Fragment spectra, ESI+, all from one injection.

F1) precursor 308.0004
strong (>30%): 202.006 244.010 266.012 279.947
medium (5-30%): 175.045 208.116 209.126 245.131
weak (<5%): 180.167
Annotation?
Likely inorganic or metal-containing ion. A better scan would help confirm this. Estimated probability 0.78. Elutes at 1.7 min. Collision energy 35.

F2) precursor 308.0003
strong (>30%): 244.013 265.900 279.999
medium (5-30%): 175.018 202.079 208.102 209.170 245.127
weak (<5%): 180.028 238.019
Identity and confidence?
Likely inorganic or metal-containing ion. A better scan would help confirm this. Estimated probability 0.78. Elutes at 1.8 min. Collision energy 35.

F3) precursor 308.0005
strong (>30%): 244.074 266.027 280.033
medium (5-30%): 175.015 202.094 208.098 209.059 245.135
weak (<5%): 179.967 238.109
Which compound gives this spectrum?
Likely inorganic or metal-containing ion. A better scan would help confirm this. Estimated probability 0.78. Elutes at 1.7 min. Collision energy 35.

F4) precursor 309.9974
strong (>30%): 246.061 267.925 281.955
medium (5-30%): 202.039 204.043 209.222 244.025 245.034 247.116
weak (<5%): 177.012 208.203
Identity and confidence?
Likely inorganic or metal-containing ion. A better scan would help confirm this. Estimated probability 0.78. Elutes at 1.7 min. Collision energy 35.

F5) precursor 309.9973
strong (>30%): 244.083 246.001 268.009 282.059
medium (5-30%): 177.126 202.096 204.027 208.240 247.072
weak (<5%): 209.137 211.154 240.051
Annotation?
Likely inorganic or metal-containing ion. A better scan would help confirm this. Estimated probability 0.78. Elutes at 1.8 min. Collision energy 35.

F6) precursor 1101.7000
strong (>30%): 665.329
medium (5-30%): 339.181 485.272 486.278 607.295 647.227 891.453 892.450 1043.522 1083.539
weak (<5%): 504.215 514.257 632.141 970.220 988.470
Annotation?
Tentatively Aureobasidin A, CCC(C)C1NC(=O)C2CCCN2C(=O)C(Cc2ccccc2)N(C)C(=O)C(Cc2ccccc2)NC(=O)C(C(C)C)N(C)C(=O)C(C(C)CC)OC(=O)C(C(C)(C)O)N(C)C(=O)C(CC(C)C)NC(=O)C(C(C)C)N(C)C1=O or a related isomer (C60H92N8O11, [M+H]+). A better scan would help confirm this. Estimated probability 0.52. Elutes at 1.7 min. Collision energy 35.
Possible structures for C60H92N8O11 [M+H]+ (probability): Aureobasidin A, CCC(C)C1NC(=O)C2CCCN2C(=O)C(Cc2ccccc2)N(C)C(=O)C(Cc2ccccc2)NC(=O)C(C(C)C)N(C)C(=O)C(C(C)CC)OC(=O)C(C(C)(C)O)N(C)C(=O)C(CC(C)C)NC(=O)C(C(C)C)N(C)C1=O: 52%; CCC(C)C1OC(=O)C(C(C)(C)O)N(C)C(=O)C(CC(C)C)NC(=O)C(C(C)C)N(C)C(=O)C(CC(C)C)NC(=O)C2CCCN2C(=O)C(Cc2ccccc2)N(C)C(=O)C(Cc2ccccc2)NC(=O)C(C(C)C)N(C)C1=O: 9%; CCC(C)C1NC(=O)C2CCCN2C(=O)C(Cc2ccccc2)N(C)C(=O)C(Cc2ccccc2)NC(=O)C(C(C)C)N(C)C(=O)C(C(C)CC)OC(=O)C(C(O)CC)N(C)C(=O)C(CC(C)C)NC(=O)C(C(C)C)N(C)C1=O: 4%; CCC(C)C1N=C(O)C2CCCN2C(=O)C(C(O)c2ccccc2)N(C)C(=O)C(Cc2ccccc2)N=C(O)C(C(C)C)N(C)C(=O)C(C(C)CC)OC(=O)C(C(C)C)N(C)C(=O)C(CC(C)C)N=C(O)C(C(C)C)N(C)C1=O: 3%; CCC(C)C1NC(=O)C2CCN(C2)C(=O)C(Cc2ccccc2)N(C)C(=O)C(Cc2ccccc2)NC(=O)C(C(C)C)N(C)C(=O)C(C(C)CC)OC(=O)C(C(C)(C)O)N(C)C(=O)C(CC(C)C)NC(=O)C(C(C)C)N(C)C1=O: 3%; not listed: 29%
Annotated peaks: 891.453 C45H63N8O11+

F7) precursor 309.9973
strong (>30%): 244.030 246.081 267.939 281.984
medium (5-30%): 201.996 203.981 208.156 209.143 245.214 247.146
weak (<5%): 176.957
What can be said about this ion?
Likely metal adduct ion. Estimated probability 0.61. Elutes at 1.8 min. Collision energy 35.

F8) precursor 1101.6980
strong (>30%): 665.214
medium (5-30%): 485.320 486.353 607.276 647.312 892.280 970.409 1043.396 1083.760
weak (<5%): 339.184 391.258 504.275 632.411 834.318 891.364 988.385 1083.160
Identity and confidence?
Tentatively Aureobasidin A, CCC(C)C1NC(=O)C2CCCN2C(=O)C(Cc2ccccc2)N(C)C(=O)C(Cc2ccccc2)NC(=O)C(C(C)C)N(C)C(=O)C(C(C)CC)OC(=O)C(C(C)(C)O)N(C)C(=O)C(CC(C)C)NC(=O)C(C(C)C)N(C)C1=O or a related isomer (C60H92N8O11, [M+H]+). A better scan would help confirm this. Estimated probability 0.52. Elutes at 1.8 min. Collision energy 35.
Possible structures for C60H92N8O11 [M+H]+ (probability): Aureobasidin A, CCC(C)C1NC(=O)C2CCCN2C(=O)C(Cc2ccccc2)N(C)C(=O)C(Cc2ccccc2)NC(=O)C(C(C)C)N(C)C(=O)C(C(C)CC)OC(=O)C(C(C)(C)O)N(C)C(=O)C(CC(C)C)NC(=O)C(C(C)C)N(C)C1=O: 52%; CCC(C)C1OC(=O)C(C(C)(C)O)N(C)C(=O)C(CC(C)C)NC(=O)C(C(C)C)N(C)C(=O)C(CC(C)C)NC(=O)C2CCCN2C(=O)C(Cc2ccccc2)N(C)C(=O)C(Cc2ccccc2)NC(=O)C(C(C)C)N(C)C1=O: 9%; CCC(C)C1NC(=O)C2CCCN2C(=O)C(Cc2ccccc2)N(C)C(=O)C(Cc2ccccc2)NC(=O)C(C(C)C)N(C)C(=O)C(C(C)CC)OC(=O)C(C(O)CC)N(C)C(=O)C(CC(C)C)NC(=O)C(C(C)C)N(C)C1=O: 5%; CCC(C)C1N=C(O)C2CCCN2C(=O)C(C(O)c2ccccc2)N(C)C(=O)C(Cc2ccccc2)N=C(O)C(C(C)C)N(C)C(=O)C(C(C)CC)OC(=O)C(C(C)C)N(C)C(=O)C(CC(C)C)N=C(O)C(C(C)C)N(C)C1=O: 4%; not listed: 30%
Annotated peaks: 665.214 C31H33N6O11+

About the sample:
Species named by the depositors: Brassica oleracea var. capitata
Instrument: LTQ-FT (Thermo Fisher Scientific)
This injection: organism: Brassica oleracea var. capitata; tissue: leaf; cultivar: Satsuki Jouou
Project: Comparison of leaf metabolites among cabbage varieties
Repository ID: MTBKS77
